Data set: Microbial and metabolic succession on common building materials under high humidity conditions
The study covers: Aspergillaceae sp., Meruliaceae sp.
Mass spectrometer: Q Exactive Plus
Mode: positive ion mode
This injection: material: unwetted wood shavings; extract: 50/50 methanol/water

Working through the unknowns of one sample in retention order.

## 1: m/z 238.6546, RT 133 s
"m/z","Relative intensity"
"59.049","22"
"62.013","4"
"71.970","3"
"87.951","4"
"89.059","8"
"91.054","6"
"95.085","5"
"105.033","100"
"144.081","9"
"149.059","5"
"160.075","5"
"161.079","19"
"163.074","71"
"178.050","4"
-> Unassigned.

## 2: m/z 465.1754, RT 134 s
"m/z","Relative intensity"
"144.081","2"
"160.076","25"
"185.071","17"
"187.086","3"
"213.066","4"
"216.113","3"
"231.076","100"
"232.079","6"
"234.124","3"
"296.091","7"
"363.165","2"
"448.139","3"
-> Tentative formulas, best first: C24H25N4O6+ (95% of fragment height).

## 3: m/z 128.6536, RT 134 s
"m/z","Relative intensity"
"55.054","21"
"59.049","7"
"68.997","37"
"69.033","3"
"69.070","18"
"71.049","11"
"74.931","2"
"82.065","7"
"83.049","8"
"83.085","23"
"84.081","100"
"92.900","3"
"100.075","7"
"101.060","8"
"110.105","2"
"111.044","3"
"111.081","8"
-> Not annotated.

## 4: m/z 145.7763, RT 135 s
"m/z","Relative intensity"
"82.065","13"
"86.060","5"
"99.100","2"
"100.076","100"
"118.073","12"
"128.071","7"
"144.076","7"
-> No annotation.

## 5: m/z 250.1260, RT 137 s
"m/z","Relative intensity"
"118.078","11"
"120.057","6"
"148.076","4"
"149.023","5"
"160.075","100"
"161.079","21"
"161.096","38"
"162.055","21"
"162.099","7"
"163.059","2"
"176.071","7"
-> Tentative formulas, best first: C14H20NOS+ (51% of fragment height).

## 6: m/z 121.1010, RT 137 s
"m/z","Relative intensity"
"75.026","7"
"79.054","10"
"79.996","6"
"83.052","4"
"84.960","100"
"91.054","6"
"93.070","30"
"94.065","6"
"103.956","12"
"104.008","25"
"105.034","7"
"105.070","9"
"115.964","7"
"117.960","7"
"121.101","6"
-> Mass differences fit C2H4 to 93.070, C3H6 to 79.054. Assigned ions: 105.070 C8H9+, 93.070 C7H9+, 91.054 C7H7+, 79.054 C6H7+. Best ion formula, uncertain: C9H13+. Some main peaks are unassigned, so the spectrum may be mixed.

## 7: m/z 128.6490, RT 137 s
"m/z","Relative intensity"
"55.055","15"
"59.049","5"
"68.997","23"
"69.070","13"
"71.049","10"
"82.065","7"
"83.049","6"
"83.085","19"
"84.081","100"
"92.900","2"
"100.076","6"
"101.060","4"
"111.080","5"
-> No annotation.

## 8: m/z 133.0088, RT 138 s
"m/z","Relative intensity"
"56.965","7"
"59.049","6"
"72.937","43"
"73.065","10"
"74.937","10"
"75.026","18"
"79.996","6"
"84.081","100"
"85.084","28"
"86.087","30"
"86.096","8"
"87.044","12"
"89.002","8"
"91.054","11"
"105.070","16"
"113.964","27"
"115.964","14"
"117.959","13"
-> Unassigned.

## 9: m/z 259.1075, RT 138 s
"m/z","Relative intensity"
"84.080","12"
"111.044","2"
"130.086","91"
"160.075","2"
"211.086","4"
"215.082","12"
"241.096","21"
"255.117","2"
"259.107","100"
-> Mass differences fit H2O to 241.096. Fragment formulas: 241.096 C14H13N2O2+, 215.082 C12H11N2O2+, 211.086 C13H11N2O+, 84.080 C5H10N+. Best ion formula, uncertain: C14H15N2O3+.

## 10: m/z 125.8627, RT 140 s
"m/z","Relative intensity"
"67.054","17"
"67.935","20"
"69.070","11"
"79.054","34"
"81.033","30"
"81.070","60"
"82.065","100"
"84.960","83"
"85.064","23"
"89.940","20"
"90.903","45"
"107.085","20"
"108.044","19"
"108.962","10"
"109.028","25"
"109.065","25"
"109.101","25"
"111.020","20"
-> Unassigned.

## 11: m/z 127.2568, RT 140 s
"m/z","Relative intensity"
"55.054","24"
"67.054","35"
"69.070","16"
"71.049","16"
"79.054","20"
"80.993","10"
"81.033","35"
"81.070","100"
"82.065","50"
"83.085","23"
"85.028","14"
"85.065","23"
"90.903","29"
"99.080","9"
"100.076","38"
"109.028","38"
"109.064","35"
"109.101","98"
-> Unassigned.

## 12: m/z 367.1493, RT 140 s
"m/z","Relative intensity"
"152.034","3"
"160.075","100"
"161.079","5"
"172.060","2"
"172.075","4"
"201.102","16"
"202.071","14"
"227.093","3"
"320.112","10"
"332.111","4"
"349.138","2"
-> Peaks explained: 202.071 C8H12NO5+, 201.102 C12H13N2O+, 160.075 C10H10NO+. Likely formula C17H22N2O7 ([M+H]+, ion C17H23N2O7+). (p = 0.89)

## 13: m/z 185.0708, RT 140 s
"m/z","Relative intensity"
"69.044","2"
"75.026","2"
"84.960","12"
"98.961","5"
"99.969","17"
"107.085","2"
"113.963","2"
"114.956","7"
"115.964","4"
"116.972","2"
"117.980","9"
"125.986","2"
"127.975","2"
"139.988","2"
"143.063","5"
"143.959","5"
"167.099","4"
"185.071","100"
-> Low-mass fragments fit 107.085 C8H11+.

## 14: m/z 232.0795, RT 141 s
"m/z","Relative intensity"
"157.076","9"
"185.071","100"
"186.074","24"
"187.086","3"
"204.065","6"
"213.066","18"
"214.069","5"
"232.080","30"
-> Likely formula C12H10N2O3 ([M+H]+, ion C12H11N2O3+). The selected precursor is its M+1 isotope peak. (p = 0.79)

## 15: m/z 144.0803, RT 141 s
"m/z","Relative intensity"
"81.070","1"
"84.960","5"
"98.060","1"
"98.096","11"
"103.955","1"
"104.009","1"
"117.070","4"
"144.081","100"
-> Mass differences fit HCN to 117.070. Best ion formula, uncertain: C10H10N+. Possibly formed in the source.

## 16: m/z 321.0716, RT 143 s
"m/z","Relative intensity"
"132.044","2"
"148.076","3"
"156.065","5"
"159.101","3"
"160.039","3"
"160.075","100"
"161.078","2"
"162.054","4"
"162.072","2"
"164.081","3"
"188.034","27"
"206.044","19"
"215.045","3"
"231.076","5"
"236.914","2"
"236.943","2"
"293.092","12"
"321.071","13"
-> Best ion formula, uncertain: C14H13N2O7+. This ion alone may not settle the call. (p = 0.78)

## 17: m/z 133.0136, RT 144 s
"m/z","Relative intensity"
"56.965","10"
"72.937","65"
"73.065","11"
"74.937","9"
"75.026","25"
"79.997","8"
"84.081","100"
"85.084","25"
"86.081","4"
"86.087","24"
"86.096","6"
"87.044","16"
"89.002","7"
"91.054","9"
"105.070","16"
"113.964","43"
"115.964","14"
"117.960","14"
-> Not annotated.

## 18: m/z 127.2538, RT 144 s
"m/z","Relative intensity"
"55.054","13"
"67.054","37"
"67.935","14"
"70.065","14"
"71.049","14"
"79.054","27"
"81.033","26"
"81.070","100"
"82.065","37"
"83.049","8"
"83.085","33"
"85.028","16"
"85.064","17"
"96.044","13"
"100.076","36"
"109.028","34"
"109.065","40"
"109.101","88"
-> Unknown.

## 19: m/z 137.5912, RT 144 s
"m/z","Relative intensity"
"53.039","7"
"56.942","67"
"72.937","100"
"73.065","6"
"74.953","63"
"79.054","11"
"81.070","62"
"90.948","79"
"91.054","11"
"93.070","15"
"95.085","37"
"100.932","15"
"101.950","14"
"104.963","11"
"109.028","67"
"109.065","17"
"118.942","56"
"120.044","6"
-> Unassigned.

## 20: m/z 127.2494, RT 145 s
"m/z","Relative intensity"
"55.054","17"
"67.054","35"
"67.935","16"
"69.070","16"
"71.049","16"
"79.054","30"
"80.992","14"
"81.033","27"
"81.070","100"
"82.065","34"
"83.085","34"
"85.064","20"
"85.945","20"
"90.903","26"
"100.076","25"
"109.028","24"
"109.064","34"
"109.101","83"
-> Not annotated.

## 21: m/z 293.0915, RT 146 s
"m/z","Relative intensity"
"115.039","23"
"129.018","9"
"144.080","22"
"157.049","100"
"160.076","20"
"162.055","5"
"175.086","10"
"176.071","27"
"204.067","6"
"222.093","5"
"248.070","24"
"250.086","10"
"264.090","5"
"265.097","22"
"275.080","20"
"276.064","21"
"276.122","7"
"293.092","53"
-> Mass differences fit NH3 to 276.064, H2O to 275.080, CO to 265.097, CH3NO to 248.070. Low-mass fragments fit 144.080 C10H10N+, 115.039 C5H7O3+. Tentative formulas, best first: C12H18N2NaO3S+ (82% of fragment height).

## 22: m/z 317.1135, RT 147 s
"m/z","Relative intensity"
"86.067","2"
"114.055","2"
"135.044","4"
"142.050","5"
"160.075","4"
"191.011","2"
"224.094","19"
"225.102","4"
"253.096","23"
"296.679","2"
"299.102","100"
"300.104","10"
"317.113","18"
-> Mass differences fit H2O to 299.102. Tentative formulas, best first: C16H17N2O5+ (77% of fragment height). If right, neutral C16H16N2O5, [M+H]+. Under C16H17N2O5+: peaks explained: 299.102 C16H15N2O4+, 253.096 C15H13N2O2+, 142.050 C6H8NO3+.

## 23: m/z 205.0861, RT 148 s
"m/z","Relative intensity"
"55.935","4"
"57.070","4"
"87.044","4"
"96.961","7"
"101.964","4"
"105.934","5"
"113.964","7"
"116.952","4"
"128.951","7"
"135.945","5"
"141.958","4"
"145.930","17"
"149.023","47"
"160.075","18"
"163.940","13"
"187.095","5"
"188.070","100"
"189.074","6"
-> Mass differences fit C4H8 to 149.023. Best ion formula, uncertain: C12H13O3+. Some main peaks are unassigned, so the spectrum may be mixed.

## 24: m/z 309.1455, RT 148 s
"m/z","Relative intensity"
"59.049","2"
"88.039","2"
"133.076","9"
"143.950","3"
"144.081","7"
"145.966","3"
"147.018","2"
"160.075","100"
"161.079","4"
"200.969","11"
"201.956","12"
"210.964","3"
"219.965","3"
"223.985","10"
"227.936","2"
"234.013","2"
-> Low-mass fragments fit 144.081 C10H10N+, 133.076 C8H9N2+. Tentative formulas, best first: C16H17N6O+ (43% of fragment height).

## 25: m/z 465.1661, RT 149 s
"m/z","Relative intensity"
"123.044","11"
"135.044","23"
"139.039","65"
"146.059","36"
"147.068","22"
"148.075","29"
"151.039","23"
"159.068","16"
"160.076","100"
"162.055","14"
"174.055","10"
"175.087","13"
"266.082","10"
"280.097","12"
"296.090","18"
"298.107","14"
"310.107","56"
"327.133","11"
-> Fragments: 310.107 C18H16NO4+, 160.076 C10H10NO+, 139.039 C7H7O3+. Best ion formula, uncertain: C25H25N2O7+. (p = 0.65)
